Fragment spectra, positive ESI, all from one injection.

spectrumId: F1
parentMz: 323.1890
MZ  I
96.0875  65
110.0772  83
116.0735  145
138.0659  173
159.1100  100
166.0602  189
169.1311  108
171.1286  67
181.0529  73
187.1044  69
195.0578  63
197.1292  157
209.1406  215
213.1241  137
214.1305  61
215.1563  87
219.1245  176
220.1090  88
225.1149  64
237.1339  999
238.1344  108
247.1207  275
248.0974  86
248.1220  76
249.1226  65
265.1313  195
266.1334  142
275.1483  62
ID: Formula: undetermined. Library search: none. Retention time: 2.5 min.

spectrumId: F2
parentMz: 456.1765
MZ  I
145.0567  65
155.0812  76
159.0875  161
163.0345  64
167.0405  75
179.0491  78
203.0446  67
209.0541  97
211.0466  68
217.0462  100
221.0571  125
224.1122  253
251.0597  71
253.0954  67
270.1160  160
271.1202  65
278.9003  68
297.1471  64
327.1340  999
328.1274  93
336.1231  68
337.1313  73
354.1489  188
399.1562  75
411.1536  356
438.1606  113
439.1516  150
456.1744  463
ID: Ion formula probably C18H31N3NaO7S+. Likely class: Carboxylic acids and derivatives. (p = 0.58). Retention time: 3.4 min.
Peak formulas, by exact mass: m/z 439.1516 C18H28N2NaO7S+; m/z 399.1562 C16H28N2NaO6S+; m/z 251.0597 C9H15O6S+; m/z 224.1122 C12H18NOS+; m/z 217.0462 C7H9N2O6+; m/z 209.0541 C7H10N2NaO4+; m/z 203.0446 C8H8N2NaO3+

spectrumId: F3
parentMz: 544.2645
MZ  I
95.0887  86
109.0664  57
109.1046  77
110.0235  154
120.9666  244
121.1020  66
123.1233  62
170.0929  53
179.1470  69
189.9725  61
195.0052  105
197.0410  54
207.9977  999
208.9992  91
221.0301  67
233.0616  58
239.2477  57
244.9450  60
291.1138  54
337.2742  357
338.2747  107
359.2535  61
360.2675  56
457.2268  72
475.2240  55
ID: Likely the lipid LPS 18:2 (C24H44NO9P, [M+Na]+). (p = 0.74). Retention time: 5.6 min.
Peak formulas, by exact mass: m/z 291.1138 C14H21NaO3P+; m/z 233.0616 C16H9O2+; m/z 121.1020 C9H13+; m/z 110.0235 C5H4NO2+; m/z 109.0664 C7H9O+

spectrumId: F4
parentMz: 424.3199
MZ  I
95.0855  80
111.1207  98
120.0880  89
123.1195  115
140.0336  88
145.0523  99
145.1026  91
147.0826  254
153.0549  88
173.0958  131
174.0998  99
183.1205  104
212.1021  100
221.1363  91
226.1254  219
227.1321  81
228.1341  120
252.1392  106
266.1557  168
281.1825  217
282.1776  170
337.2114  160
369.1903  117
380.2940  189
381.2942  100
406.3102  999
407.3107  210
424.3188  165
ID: Ion formula probably C28H42NO2+. Some main peaks are unassigned, so the spectrum may be mixed. Retention time: 6.3 min.

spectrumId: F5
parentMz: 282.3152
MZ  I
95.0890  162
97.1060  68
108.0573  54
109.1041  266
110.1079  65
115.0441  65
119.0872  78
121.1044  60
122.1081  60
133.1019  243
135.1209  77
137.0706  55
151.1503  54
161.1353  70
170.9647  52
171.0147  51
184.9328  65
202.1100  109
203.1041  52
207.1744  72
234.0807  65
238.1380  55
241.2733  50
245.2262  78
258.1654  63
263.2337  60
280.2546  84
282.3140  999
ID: Formula: undetermined. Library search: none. Retention time: 6.4 min.

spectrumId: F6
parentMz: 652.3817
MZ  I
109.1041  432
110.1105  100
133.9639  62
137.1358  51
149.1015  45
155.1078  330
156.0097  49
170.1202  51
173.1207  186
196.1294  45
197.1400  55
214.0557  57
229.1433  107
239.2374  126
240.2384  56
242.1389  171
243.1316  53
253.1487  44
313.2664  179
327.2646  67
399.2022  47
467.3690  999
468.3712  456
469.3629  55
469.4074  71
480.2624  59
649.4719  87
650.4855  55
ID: Likely the lipid PS 25:1;O (C31H58NO11P, [M+H]+). (p = 0.83). Retention time: 6.7 min.
Peak formulas, by exact mass: m/z 480.2624 C18H43NO11P+; m/z 467.3690 C28H52O3P+; m/z 399.2022 C20H31O8+; m/z 242.1389 C12H20NO4+; m/z 239.2374 C16H31O+; m/z 229.1433 C12H21O4+; m/z 214.0557 C5H12NO8+; m/z 173.1207 C12H15N+•; m/z 155.1078 C9H15O2+; m/z 133.9639 C2HNO4P+

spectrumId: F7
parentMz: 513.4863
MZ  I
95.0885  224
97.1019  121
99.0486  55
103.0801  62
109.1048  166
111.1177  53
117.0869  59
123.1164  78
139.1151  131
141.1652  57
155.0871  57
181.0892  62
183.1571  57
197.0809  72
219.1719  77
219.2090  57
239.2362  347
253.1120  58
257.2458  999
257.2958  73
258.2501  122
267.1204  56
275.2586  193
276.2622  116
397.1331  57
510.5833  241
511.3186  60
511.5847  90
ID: Ion formula probably C32H65O4+. Retention time: 7.7 min.

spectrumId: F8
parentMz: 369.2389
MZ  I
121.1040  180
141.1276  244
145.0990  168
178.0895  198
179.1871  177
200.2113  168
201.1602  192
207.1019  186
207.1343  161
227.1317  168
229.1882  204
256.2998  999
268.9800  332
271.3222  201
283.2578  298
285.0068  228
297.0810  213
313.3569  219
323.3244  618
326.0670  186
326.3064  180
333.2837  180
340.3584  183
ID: Ion formula probably C22H34NaO3+. This ion alone may not settle the call. Retention time: 7.8 min.

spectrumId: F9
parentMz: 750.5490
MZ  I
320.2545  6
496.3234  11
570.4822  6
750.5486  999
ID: Ion formula probably C41H77NNaO9+. A better scan would help confirm this. Retention time: 8.8 min.

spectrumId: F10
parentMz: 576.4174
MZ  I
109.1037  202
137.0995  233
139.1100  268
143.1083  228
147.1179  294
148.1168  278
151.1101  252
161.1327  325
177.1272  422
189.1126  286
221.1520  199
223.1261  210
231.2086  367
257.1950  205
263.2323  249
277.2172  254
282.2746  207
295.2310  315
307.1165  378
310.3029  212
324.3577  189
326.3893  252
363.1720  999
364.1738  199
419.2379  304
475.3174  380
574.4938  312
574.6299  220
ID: Fragments with one fitting formula: 161.1327 C12H17+, 147.1179 C11H15+, 143.1083 C8H15O2+. Formula: undetermined. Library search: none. Retention time: 9.0 min.

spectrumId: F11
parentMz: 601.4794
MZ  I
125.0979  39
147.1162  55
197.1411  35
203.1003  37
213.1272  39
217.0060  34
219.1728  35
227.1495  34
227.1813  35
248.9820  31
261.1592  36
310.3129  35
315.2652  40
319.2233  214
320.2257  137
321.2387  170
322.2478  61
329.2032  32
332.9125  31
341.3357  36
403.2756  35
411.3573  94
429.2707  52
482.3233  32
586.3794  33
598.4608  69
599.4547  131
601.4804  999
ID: Ion formula probably C36H66NaO5+. A better scan would help confirm this. Retention time: 9.2 min.

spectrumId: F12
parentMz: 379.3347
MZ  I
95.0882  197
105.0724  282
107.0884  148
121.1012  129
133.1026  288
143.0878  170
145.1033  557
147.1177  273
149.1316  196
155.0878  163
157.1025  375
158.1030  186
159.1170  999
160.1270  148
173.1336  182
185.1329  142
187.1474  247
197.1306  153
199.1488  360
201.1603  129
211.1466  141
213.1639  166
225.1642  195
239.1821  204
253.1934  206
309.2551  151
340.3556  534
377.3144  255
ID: Fragments with one fitting formula: 173.1336 C13H17+, 159.1170 C12H15+, 157.1025 C12H13+, 147.1177 C11H15+, 133.1026 C10H13+, 121.1012 C9H13+. Formula: undetermined. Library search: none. Retention time: 9.2 min.

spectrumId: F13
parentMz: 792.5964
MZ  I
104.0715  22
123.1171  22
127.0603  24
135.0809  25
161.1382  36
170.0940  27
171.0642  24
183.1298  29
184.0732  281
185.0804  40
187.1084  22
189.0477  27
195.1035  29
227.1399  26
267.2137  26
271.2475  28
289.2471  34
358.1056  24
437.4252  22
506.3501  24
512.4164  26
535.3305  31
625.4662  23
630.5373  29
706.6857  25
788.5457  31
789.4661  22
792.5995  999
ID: Fragments with one fitting formula: 123.1171 C9H15+, 104.0715 C4H10NO2+. Formula: undetermined. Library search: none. Retention time: 9.5 min.

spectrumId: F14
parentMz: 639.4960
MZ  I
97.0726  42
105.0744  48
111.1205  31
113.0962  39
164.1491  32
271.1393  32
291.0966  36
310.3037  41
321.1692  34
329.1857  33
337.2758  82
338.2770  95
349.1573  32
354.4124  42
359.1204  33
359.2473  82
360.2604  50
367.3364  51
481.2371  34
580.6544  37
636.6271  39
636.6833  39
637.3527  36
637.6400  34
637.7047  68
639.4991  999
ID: Ion formula probably C41H67O5+. A better scan would help confirm this. Retention time: 10.1 min.

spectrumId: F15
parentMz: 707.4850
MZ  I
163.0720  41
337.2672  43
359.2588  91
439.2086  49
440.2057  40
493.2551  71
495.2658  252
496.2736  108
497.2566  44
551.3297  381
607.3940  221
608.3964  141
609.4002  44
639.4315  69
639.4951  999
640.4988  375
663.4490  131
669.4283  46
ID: Ion formula probably C42H68NaO7+. This ion alone may not settle the call. Retention time: 10.1 min.

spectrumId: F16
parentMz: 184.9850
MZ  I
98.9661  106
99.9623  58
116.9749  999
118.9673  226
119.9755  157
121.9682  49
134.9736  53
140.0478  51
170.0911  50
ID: Likely inorganic or metal-containing ion. (p = 0.80). Retention time: 11.6 min.

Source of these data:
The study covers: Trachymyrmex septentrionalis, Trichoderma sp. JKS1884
Mass spectrometer: maXis
Treatment: untreated (dry)
Time: day 4
Material: fungus garden
Extract: dichloromethane:methanol 2:1
Study: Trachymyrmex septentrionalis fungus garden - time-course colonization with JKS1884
